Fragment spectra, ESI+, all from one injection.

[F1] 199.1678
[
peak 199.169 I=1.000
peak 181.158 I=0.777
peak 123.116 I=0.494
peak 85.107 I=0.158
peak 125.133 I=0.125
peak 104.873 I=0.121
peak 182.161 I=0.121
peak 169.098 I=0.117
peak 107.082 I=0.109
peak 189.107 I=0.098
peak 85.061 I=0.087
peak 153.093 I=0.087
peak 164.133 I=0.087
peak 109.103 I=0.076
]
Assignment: Likely formula C12H22O2 ([M+H]+, ion C12H23O2+). Confidence 0.74. Elutes at 5.4 min.
Peaks: 123.116 C9H15+; 125.133 C9H17+; 181.158 C12H21O+; 199.169 precursor

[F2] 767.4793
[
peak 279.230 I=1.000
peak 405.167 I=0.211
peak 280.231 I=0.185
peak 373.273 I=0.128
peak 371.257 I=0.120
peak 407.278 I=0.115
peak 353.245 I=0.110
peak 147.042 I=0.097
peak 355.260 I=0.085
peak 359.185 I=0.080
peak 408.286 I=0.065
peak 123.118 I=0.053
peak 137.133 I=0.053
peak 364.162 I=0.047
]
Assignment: Low-mass fragments fit 137.133 C10H17+, 123.118 C9H15+. No confident formula. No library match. Elutes at 5.5 min.

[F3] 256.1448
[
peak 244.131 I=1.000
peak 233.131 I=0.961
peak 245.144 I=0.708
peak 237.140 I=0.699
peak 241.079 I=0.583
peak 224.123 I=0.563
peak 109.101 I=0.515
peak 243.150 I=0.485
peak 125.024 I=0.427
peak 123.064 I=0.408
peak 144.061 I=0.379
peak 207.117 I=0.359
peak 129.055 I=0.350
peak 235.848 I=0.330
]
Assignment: Low-mass fragments fit 109.101 C8H13+. No confident formula. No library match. Elutes at 6.0 min.

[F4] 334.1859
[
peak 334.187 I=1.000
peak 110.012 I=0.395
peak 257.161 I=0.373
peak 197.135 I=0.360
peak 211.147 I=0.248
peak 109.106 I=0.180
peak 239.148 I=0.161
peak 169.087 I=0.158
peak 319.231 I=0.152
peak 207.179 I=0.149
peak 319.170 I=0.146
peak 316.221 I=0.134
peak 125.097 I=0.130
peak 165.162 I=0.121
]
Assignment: Low-mass fragments fit 125.097 C8H13O+. No confident formula. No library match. Elutes at 6.2 min.

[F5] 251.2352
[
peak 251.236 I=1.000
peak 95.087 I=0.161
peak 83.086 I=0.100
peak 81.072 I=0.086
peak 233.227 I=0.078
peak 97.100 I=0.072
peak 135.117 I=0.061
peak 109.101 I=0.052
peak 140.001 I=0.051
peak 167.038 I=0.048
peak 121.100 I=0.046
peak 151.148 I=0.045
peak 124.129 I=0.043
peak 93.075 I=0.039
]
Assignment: Composition C17H31O+; not identified further. Elutes at 6.9 min.

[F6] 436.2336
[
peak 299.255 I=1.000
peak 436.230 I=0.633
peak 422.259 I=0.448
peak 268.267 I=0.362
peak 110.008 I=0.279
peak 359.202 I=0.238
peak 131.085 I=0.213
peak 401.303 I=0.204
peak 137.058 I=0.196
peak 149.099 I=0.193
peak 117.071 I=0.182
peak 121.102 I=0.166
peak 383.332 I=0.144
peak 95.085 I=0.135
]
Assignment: Low-mass fragments fit 121.102 C9H13+, 95.085 C7H11+. No confident formula. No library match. Elutes at 7.1 min.

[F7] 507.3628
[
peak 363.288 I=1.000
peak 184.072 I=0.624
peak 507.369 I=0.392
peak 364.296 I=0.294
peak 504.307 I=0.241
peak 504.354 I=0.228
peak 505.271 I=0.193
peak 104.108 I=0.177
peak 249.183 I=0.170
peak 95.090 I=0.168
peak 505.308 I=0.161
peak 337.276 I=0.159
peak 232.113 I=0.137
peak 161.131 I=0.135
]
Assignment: No confident formula. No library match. Elutes at 7.3 min.

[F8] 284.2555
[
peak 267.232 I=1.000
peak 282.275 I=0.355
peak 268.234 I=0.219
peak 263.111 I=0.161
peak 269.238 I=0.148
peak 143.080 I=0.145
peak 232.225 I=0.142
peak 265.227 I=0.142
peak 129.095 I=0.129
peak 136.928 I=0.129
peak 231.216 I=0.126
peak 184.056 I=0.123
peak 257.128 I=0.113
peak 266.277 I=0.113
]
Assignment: Composition C17H34NO2+; not identified further. This scan alone may not settle the call. Much of the strong signal is not assigned to this ion. Elutes at 7.4 min.

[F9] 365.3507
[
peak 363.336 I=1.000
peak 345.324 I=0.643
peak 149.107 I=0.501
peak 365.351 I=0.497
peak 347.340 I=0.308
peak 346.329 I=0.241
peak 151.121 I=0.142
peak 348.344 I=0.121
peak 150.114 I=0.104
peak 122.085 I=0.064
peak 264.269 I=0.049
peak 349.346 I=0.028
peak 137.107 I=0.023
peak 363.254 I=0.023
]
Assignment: Likely formula C23H44N2O ([M+H]+, ion C23H45N2O+). Elutes at 8.2 min.

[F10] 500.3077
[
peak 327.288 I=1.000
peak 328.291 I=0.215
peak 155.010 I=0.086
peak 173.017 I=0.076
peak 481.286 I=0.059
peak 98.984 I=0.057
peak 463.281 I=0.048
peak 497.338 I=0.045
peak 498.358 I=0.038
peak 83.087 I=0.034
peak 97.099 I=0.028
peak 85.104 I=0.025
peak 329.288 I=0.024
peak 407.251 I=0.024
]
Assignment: Tentative composition C23H48O9P+. The selected precursor is its M+1 isotope peak. Confidence 0.66. Elutes at 8.3 min.

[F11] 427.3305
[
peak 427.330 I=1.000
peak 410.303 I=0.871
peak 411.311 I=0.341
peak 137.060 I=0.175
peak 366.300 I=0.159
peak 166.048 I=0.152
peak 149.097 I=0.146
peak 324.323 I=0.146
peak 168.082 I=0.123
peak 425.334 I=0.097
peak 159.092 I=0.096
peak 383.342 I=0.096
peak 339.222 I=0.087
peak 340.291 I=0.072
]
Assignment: Tentative composition C27H43N2O2+. Confidence 0.87. Elutes at 8.5 min.
Peaks: 137.060 C8H9O2+; 159.092 C10H11N2+; 383.342 C26H43N2+; 410.303 C27H40NO2+; 427.330 precursor

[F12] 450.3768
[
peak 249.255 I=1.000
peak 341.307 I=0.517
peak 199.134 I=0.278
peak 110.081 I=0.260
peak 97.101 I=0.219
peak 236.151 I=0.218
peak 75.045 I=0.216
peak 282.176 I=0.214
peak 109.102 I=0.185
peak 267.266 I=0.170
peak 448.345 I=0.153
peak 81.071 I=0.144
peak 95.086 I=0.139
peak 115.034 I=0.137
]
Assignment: Low-mass fragments fit 97.101 C7H13+, 95.086 C7H11+, 81.071 C6H9+, 75.045 C3H7O2+. No confident formula. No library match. Elutes at 8.5 min.

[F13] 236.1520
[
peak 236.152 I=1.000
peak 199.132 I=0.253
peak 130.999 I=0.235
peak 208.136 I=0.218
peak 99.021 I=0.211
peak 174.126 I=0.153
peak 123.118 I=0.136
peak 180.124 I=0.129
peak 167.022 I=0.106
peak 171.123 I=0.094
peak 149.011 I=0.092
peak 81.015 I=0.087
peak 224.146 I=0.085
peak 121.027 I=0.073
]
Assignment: No confident formula. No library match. Elutes at 8.5 min.

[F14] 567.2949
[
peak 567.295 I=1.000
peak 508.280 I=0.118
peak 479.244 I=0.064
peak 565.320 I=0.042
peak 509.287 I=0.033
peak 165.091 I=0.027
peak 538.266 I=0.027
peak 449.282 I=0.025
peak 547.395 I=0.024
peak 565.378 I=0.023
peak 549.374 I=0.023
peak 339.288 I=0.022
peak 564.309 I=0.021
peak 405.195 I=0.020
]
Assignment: No confident formula. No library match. Elutes at 8.7 min.

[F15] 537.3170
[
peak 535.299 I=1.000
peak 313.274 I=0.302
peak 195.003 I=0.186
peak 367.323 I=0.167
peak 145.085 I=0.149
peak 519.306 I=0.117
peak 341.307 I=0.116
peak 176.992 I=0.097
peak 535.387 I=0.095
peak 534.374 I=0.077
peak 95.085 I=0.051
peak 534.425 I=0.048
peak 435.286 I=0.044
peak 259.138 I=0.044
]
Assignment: Neutral losses: H2O to 519.306. Low-mass fragments fit 95.085 C7H11+. No confident formula. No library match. Elutes at 9.0 min.

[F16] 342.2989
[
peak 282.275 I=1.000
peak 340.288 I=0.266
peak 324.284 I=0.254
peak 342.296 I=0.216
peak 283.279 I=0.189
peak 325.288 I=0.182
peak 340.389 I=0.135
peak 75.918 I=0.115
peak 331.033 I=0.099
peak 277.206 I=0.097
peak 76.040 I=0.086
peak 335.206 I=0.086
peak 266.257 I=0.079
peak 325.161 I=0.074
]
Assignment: Tentative composition C20H40NO3+. Much of the strong signal is not assigned to this ion. Elutes at 9.2 min.

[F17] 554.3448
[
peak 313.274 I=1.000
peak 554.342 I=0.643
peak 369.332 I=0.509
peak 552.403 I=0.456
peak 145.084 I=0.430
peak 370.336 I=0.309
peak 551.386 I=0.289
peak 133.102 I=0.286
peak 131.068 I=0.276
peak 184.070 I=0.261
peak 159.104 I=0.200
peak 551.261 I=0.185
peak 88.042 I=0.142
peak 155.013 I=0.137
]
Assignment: Likely formula C26H52NO9P ([M+H]+, ion C26H53NO9P+). This scan alone may not settle the call. Confidence 0.89. Elutes at 9.2 min.
Peaks: 133.102 C10H13+; 145.084 C7H13O3+; 313.274 C19H37O3+; 369.332 C23H45O3+; 554.342 precursor

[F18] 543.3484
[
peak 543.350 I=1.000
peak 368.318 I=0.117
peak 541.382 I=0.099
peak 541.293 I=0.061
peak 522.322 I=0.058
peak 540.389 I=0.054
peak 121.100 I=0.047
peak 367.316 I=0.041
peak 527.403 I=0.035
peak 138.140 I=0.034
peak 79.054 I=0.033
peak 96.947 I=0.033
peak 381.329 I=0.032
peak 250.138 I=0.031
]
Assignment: Neutral losses: C6H8O6 to 367.316. Low-mass fragments fit 79.054 C6H7+. No confident formula. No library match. Elutes at 9.3 min.

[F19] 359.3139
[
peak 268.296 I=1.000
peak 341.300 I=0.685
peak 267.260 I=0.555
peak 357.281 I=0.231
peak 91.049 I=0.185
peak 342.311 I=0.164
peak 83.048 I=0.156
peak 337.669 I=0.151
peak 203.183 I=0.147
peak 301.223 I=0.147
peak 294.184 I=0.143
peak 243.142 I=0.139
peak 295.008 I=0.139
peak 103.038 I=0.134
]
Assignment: Composition C21H43O4+; not identified further. This scan alone may not settle the call. Much of the strong signal is not assigned to this ion. Elutes at 9.3 min.

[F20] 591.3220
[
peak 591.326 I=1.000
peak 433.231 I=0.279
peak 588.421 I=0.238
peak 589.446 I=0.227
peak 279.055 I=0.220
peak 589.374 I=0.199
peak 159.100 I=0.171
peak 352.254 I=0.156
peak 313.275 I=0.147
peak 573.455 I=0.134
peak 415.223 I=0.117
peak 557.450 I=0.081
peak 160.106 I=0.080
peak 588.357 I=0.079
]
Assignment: Composition C27H53NaO10P+; not identified further. This ion alone may not settle the call. Elutes at 9.4 min.

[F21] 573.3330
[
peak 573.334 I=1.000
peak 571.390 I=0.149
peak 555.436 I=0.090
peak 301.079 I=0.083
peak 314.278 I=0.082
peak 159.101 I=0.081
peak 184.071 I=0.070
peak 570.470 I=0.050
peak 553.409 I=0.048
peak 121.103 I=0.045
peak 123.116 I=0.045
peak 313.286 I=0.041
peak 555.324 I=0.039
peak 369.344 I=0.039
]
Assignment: Neutral losses: H2O to 555.324. Low-mass fragments fit 123.116 C9H15+. No confident formula. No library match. Elutes at 9.6 min.

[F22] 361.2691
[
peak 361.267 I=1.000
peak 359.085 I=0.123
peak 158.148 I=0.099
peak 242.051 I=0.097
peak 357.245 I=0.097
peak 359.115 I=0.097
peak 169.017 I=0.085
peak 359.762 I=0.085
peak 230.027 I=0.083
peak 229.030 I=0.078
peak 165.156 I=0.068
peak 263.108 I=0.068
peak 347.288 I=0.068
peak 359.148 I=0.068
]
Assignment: Composition C21H38NaO3+; not identified further. This ion alone may not settle the call. Elutes at 9.7 min.

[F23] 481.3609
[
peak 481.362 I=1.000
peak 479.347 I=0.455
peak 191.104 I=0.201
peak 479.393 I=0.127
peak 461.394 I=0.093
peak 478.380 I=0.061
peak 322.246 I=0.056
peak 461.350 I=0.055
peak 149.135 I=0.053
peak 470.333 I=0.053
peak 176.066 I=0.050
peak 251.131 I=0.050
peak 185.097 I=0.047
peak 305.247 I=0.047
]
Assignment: Tentative formulas, best first: C27H49N2O5+ (score 0.10, explains 58%). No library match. Elutes at 10.6 min.

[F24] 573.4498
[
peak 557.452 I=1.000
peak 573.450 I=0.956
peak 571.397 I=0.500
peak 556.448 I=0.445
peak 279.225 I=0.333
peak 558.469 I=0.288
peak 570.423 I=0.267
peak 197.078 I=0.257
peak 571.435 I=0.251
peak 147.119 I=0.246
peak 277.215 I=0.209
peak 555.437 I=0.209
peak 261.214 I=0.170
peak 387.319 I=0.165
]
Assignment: Tentative composition C36H61O5+. Elutes at 11.0 min.

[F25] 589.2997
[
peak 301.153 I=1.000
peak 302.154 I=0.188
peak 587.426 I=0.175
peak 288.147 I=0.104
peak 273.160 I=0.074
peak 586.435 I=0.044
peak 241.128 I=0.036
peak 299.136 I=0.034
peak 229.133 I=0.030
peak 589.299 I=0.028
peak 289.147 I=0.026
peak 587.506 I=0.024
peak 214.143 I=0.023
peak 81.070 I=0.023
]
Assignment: Likely formula C33H40N4O6 ([M+H]+, ion C33H41N4O6+). Confidence 0.74. Elutes at 11.2 min.
Possible structures for C33H40N4O6 [M+H]+ (probability): CCC1=C(C)C(=Cc2[nH]c(Cc3[nH]c(C=C4NC(=O)C(CC)=C4C)c(C)c3CCC(=O)O)c(CCC(=O)O)c2C)NC1=O 25%; CCC1=C(C)C(=Cc2[nH]c(Cc3[nH]c(C=C4NC(=O)C(C)=C4CC)c(C)c3CCC(=O)O)c(CCC(=O)O)c2C)NC1=O 20%; CCC1=C(C)C(=O)N=C1Cc1[nH]c(Cc2[nH]c(CC3=NC(=O)C(C)=C3CC)c(C)c2CCC(=O)O)c(CCC(=O)O)c1C 6%; CCC1=C(C)C(=O)NC1=Cc1[nH]c(Cc2[nH]c(CC3=NC(=O)C(C)=C3CC)c(CCC(=O)O)c2C)c(C)c1CCC(=O)O 4%; not listed 45%
Peaks: 288.147 C19H18N3+; 301.153 C17H21N2O3+; 589.299 precursor

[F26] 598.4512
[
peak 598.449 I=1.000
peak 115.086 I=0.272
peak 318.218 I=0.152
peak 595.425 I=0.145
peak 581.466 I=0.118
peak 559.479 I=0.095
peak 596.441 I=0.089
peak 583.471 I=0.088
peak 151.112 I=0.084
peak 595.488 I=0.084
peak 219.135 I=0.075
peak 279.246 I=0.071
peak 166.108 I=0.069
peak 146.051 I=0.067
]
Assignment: Low-mass fragments fit 115.086 C5H11N2O+. No confident formula. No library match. Elutes at 11.5 min.

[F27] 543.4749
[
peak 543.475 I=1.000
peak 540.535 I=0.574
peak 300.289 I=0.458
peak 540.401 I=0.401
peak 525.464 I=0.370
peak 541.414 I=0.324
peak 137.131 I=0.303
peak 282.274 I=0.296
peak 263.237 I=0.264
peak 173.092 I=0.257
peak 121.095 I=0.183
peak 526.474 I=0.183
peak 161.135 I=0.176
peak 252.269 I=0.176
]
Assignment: Neutral losses: H2O to 525.464. No confident formula. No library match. Elutes at 12.5 min.

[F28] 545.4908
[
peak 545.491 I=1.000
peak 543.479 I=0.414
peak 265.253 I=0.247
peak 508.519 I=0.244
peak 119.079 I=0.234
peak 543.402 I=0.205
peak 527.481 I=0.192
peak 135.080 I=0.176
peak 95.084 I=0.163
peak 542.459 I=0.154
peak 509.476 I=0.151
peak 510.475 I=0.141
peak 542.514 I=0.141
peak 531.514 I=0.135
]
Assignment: Tentative composition C36H65O3+. Elutes at 13.1 min.

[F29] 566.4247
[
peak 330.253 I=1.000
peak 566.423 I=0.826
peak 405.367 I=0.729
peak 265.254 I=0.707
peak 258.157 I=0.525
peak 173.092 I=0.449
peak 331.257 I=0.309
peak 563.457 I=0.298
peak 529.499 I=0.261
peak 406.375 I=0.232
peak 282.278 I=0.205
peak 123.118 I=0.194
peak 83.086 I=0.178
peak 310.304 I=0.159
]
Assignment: Tentative composition C30H56N5O5+. This spectrum alone may not be enough to confirm it. Confidence 0.59. Elutes at 13.3 min.
Possible structures for C30H55N5O5 [M+H]+ (probability): O=C1CCCCCNC(=O)CCCCCNC(=O)CCCCCNC(=O)CCCCCNC(=O)CCCCCN1 24%; not listed 76%
Peaks: 83.086 C6H11+; 123.118 C9H15+; 173.092 C7H13N2O3+; 265.254 C18H33O+; 282.278 C18H36NO+; 330.253 C20H32N3O+; 566.423 precursor

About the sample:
Sample origin: Mus musculus
MS platform: maXis
Preparation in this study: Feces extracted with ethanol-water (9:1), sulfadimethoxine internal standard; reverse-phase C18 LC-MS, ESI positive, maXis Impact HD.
Strain: C57Bl/6
Material: feces
Time: 5 months
Health: FVB, NASH driven HCC
Antibiotics: none
Method: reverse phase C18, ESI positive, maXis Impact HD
Extract: ethanol-water (9:1)
Treatment: high-fat diet
Dataset: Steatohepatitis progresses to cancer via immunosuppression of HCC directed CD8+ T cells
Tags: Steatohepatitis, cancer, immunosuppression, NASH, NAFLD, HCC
